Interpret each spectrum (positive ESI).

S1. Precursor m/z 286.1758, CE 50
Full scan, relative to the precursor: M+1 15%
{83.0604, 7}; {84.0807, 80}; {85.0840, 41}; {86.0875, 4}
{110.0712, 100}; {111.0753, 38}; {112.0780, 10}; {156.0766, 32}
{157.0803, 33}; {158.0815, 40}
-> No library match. No formula scored well. Fragments with one fitting formula: 156.0766 C6H10N3O2+, 110.0712 C5H8N3+, 84.0807 C5H10N+, 83.0604 C4H7N2+. Often a marker: 110.0712 (histidine immonium), 84.0807 (lysine or pipecolate immonium); isomers are possible. RT 17.0 min.

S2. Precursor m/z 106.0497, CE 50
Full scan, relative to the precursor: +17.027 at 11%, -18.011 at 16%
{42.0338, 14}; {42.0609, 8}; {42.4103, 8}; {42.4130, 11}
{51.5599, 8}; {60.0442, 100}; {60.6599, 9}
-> C3H8NO3+; most likely C3H7NO3 as [M+H]+. No structure assigned. RT 17.0 min.
Peak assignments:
42.0338 = C2H4N+ (loss of CH2O2 + H2O)
60.0442 = C2H6NO+ (loss of CH2O2)
Candidates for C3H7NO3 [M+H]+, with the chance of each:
SERINE, NC(CO)C(=O)O: 34%
none of these: 66%

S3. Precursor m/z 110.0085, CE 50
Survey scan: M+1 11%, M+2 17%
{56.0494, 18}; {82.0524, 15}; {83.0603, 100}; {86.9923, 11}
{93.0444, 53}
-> Reads as magnesium adduct ion (MgC3H4NO2+). A better scan would help confirm this. RT 17.0 min.

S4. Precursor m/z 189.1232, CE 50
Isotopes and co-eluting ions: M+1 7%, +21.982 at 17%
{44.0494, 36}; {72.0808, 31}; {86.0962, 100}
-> The ion is C8H17N2O3+. Possibly formed in the source. RT 17.0 min.
Peak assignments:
44.0494 = C2H6N+
72.0808 = C4H10N+
86.0962 = C5H12N+

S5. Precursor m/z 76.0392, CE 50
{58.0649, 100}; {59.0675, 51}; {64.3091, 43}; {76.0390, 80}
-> Best ion formula, uncertain: C2H6NO2+. RT 16.9 min.

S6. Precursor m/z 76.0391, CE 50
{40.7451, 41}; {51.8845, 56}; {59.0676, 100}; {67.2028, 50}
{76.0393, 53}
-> Best ion formula, uncertain: C2H6NO2+. A better scan would help confirm this. Some main peaks are unassigned, so the spectrum may be mixed. RT 17.0 min.

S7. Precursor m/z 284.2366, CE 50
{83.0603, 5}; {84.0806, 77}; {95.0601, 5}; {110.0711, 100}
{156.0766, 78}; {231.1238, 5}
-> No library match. No formula scored well. Fragments with one fitting formula: 84.0806 C5H10N+. Often a marker: 84.0806 (lysine or pipecolate immonium); isomers are possible. The spectrum may be mixed. RT 17.1 min.

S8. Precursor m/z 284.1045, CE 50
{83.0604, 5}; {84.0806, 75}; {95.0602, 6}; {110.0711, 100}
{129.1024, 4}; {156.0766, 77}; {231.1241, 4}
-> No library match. No formula scored well. Fragments with one fitting formula: 156.0766 C6H10N3O2+, 110.0711 C5H8N3+, 95.0602 C5H7N2+, 84.0806 C5H10N+. Often a marker: 110.0711 (histidine immonium), 84.0806 (lysine or pipecolate immonium); isomers are possible. The spectrum may be mixed. RT 17.0 min.

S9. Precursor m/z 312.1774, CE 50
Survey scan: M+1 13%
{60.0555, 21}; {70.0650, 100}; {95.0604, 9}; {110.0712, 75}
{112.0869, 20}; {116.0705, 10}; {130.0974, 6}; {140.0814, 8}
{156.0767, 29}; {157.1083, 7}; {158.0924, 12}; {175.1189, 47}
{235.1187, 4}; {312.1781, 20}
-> [M+H]+ of C12H21N7O3; a weak lead is arginylhistidine, N=C(N)NCCCC(N)C(=O)NC(Cc1cnc[nH]1)C(=O)O or something close to it. RT 17.0 min.
Peak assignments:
70.0650 = C4H8N+
95.0604 = C5H7N2+
110.0712 = C5H8N3+
112.0869 = C5H10N3+
116.0705 = C5H10NO2+
130.0974 = C5H12N3O+
140.0814 = C6H10N3O+
156.0767 = C6H10N3O2+
157.1083 = C6H13N4O+
158.0924 = C6H12N3O2+
175.1189 = C6H15N4O2+
235.1187 = C11H15N4O2+ (loss of CH7N3O)
312.1781 = C12H22N7O3+ (precursor)
Candidates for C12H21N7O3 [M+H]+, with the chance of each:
arginylhistidine, N=C(N)NCCCC(N)C(=O)NC(Cc1cnc[nH]1)C(=O)O: 32%
histidylarginine, NC(N)=NCCCC(NC(=O)C(N)Cc1cnc[nH]1)C(=O)O: 5%
none of these: 63%

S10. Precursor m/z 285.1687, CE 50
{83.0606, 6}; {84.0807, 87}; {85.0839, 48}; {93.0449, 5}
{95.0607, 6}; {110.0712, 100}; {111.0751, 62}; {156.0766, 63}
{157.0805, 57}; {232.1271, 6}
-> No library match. No formula scored well. Fragments with one fitting formula: 156.0766 C6H10N3O2+, 110.0712 C5H8N3+, 95.0607 C5H7N2+, 84.0807 C5H10N+, 83.0606 C4H7N2+. Often a marker: 110.0712 (histidine immonium), 84.0807 (lysine or pipecolate immonium); isomers are possible. The spectrum may be mixed. RT 17.0 min.

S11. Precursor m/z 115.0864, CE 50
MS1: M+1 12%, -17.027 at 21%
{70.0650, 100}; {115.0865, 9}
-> The ion is C5H11N2O+. Likely class: Carboxylic acids and derivatives. A better scan would help confirm this. RT 17.1 min.
Peak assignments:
70.0650 = C4H8N+ (loss of CH3NO)
115.0865 = C5H11N2O+ (precursor)
Candidates, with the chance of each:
Ornithine, NCCCC(N)C(=O)O as [M+H-H2O]+: 30%
prolinamide, NC(=O)C1CCCN1 as [M+H]+: 8%
3-aminopiperidin-2-one, NC1CCCNC1=O as [M+H]+: 4%
none of these: 58%

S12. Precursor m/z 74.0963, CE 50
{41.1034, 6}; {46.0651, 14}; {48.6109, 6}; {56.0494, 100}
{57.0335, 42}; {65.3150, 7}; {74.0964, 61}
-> C4H12N+; most likely C4H11N as [M+H]+. No structure assigned. The spectrum may be mixed. RT 17.0 min.

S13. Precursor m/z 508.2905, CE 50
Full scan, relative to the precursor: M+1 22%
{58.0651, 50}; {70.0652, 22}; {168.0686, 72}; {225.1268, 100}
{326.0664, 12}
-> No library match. Formula candidates: C28H46NO3S2+, score 0.10. Fragments with one fitting formula: 70.0652 C4H8N+, 58.0651 C3H8N+. Often a marker: 70.0652 (proline immonium); isomers are possible. RT 17.0 min.

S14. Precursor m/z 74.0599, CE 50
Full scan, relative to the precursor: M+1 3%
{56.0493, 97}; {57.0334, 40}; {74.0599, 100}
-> C3H8NO+; most likely C3H7NO as [M+H]+. No structure assigned. RT 16.9 min.
Peak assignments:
56.0493 = C3H6N+ (loss of H2O)
57.0334 = C3H5O+ (loss of NH3)
74.0599 = C3H8NO+ (precursor)
Candidates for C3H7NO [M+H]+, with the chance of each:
Aminoacetone, CC(=O)CN: 39%
Propanamide, CCC(N)=O: 9%
2-aminoprop-2-en-1-ol, C=C(N)CO: 3%
none of these: 49%

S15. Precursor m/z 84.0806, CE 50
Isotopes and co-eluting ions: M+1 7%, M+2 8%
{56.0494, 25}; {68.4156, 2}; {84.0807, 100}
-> C5H10N+; most likely C5H9N as [M+H]+. No structure assigned. A better scan would help confirm this. RT 16.9 min.
Peak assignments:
56.0494 = C3H6N+ (loss of C2H4)
84.0807 = C5H10N+ (precursor)
Candidates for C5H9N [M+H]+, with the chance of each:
2-Methylbutyronitrile, CCC(C)C#N: 13%
1-methyl-1-azaspiro[2.2]pentane, CN1CC12CC2: 3%
none of these: 84%

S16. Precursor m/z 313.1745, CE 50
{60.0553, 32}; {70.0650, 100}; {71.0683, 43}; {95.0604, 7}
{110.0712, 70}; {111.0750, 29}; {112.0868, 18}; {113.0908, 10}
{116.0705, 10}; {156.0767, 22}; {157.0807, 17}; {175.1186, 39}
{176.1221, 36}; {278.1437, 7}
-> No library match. No formula scored well. Fragments with one fitting formula: 116.0705 C5H10NO2+, 112.0868 C5H10N3+, 110.0712 C5H8N3+, 95.0604 C5H7N2+, 70.0650 C4H8N+. Often a marker: 110.0712 (histidine immonium), 70.0650 (proline immonium); isomers are possible. The spectrum may be mixed. RT 17.0 min.

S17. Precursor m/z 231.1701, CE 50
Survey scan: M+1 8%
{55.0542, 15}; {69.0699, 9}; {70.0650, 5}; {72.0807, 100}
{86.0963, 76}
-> [M+H]+ of C11H22N2O3; a weak lead is ValylIsoleucine, CCC(C)C(NC(=O)C(N)C(C)C)C(=O)O or something close to it. RT 17.0 min.
Peak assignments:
55.0542 = C4H7+
69.0699 = C5H9+
70.0650 = C4H8N+
72.0807 = C4H10N+
86.0963 = C5H12N+

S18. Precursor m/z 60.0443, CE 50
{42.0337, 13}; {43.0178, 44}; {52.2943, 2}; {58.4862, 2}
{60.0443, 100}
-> [M+H]+ of C2H5NO; a weak lead is Acetamide, CC(N)=O or something close to it. RT 17.0 min.
Peak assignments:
42.0337 = C2H4N+ (loss of H2O)
43.0178 = C2H3O+ (loss of NH3)
60.0443 = C2H6NO+ (precursor)
Candidates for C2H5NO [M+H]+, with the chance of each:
Acetamide, CC(N)=O: 48%
none of these: 52%

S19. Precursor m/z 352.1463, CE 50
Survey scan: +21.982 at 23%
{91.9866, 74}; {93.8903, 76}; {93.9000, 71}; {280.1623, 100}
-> [M+H]+ of C17H19F2N3O3; a weak lead is Lomefloxacin, CCn1cc(C(=O)O)c(=O)c2cc(F)c(N3CCNC(C)C3)c(F)c21 or something close to it. Some main peaks are unassigned, so the spectrum may be mixed. RT 17.0 min.

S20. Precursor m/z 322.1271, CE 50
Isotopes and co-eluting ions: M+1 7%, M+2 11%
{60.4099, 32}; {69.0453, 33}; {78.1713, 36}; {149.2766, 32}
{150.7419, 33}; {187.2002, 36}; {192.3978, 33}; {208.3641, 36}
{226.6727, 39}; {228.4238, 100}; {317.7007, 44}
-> The ion is C12H21KN5O3+. Another ion of the same compound would help confirm this. Some main peaks are unassigned, so the spectrum may be mixed. RT 17.0 min.

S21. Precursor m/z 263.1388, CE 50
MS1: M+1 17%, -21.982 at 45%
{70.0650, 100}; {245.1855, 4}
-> C14H19N2O3+; most likely C14H18N2O3 as [M+H]+. No structure assigned. A better scan would help confirm this. RT 17.1 min.
Peak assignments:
70.0650 = C4H8N+
Candidates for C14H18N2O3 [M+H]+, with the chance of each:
Prolylyphenylalanine, O=C(O)C(Cc1ccccc1)NC(=O)C1CCCN1: 10%
none of these: 90%

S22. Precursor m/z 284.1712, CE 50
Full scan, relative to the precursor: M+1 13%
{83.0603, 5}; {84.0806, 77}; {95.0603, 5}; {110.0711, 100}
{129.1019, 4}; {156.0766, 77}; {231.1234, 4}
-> [M+H]+ of C12H21N5O3; probably lysylhistidine, NCCCCC(N)C(=O)NC(Cc1cnc[nH]1)C(=O)O or a near isomer. RT 17.1 min.
Peak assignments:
83.0603 = C4H7N2+
84.0806 = C5H10N+
95.0603 = C5H7N2+
110.0711 = C5H8N3+
129.1019 = C6H13N2O+
156.0766 = C6H10N3O2+
231.1234 = C12H15N4O+ (loss of 2 H2O + NH3)
Candidates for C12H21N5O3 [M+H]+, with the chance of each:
lysylhistidine, NCCCCC(N)C(=O)NC(Cc1cnc[nH]1)C(=O)O: 72%
none of these: 28%

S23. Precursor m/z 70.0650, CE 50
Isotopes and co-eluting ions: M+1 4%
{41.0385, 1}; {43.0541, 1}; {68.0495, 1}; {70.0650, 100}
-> The ion is C4H8N+. Possibly formed in the source. RT 16.9 min.
Peak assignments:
41.0385 = C3H5+ (loss of CH3N)
43.0541 = C3H7+ (loss of HCN)
70.0650 = C4H8N+ (precursor)

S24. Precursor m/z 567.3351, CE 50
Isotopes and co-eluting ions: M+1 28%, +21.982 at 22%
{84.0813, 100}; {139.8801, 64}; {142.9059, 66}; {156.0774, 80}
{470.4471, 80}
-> Best ion formula, uncertain: C24H43N10O6+. Another ion of the same compound would help confirm this. Some main peaks are unassigned, so the spectrum may be mixed. RT 17.0 min.

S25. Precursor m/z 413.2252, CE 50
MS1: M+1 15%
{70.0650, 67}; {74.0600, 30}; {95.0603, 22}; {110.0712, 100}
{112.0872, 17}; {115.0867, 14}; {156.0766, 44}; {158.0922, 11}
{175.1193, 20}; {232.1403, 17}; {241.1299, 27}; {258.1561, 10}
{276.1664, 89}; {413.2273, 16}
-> [M+H]+ of C16H28N8O5; a weak lead is CC(O)C(N)C(=O)NC(CCCN=C(N)N)C(=O)NC(Cc1cnc[nH]1)C(=O)O or something close to it. Likely class: Polypeptides. RT 17.0 min.
Peak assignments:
70.0650 = C4H8N+
74.0600 = C3H8NO+
95.0603 = C5H7N2+
110.0712 = C5H8N3+
112.0872 = C5H10N3+
115.0867 = C5H11N2O+
156.0766 = C6H10N3O2+
158.0922 = C6H12N3O2+
175.1193 = C6H15N4O2+
232.1403 = C8H18N5O3+
241.1299 = C10H17N4O3+
258.1561 = C10H20N5O3+
276.1664 = C10H22N5O4+
413.2273 = C16H29N8O5+ (precursor)
Candidates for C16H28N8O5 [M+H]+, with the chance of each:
CC(O)C(N)C(=O)NC(CCCN=C(N)N)C(=O)NC(Cc1cnc[nH]1)C(=O)O: 55%
none of these: 45%

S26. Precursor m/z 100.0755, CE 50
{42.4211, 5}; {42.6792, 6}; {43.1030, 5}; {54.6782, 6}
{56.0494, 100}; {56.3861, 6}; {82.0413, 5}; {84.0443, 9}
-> The ion is C5H10NO+. RT 17.0 min.
Peak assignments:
56.0494 = C3H6N+ (loss of C2H4O)
84.0443 = C4H6NO+ (loss of CH4)

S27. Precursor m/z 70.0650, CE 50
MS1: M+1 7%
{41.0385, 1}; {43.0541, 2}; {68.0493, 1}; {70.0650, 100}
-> The ion is C4H8N+. Possibly formed in the source. RT 17.0 min.
Peak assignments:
41.0385 = C3H5+ (loss of CH3N)
43.0541 = C3H7+ (loss of HCN)
70.0650 = C4H8N+ (precursor)

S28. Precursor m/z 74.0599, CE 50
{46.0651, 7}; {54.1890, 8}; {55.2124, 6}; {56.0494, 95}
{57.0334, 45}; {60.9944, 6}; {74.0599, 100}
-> C3H8NO+; most likely C3H7NO as [M+H]+. No structure assigned. RT 17.0 min.
Peak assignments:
46.0651 = C2H8N+ (loss of CO)
56.0494 = C3H6N+ (loss of H2O)
57.0334 = C3H5O+ (loss of NH3)
74.0599 = C3H8NO+ (precursor)
Candidates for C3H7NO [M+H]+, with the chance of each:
Aminoacetone, CC(=O)CN: 39%
Propanamide, CCC(N)=O: 9%
2-aminoprop-2-en-1-ol, C=C(N)CO: 3%
none of these: 49%

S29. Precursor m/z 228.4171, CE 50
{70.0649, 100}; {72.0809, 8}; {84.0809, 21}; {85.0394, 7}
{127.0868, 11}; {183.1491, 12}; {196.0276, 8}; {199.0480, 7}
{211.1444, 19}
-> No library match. No formula scored well. The spectrum may be mixed. RT 17.0 min.

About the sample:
Source: Escherichia coli
Acquired on: Thermo Orbitrap Exploris 240
Run details: treatment: untreated growth control; strain: clinical isolate; material: culture supernatant; time: 4 h
Project: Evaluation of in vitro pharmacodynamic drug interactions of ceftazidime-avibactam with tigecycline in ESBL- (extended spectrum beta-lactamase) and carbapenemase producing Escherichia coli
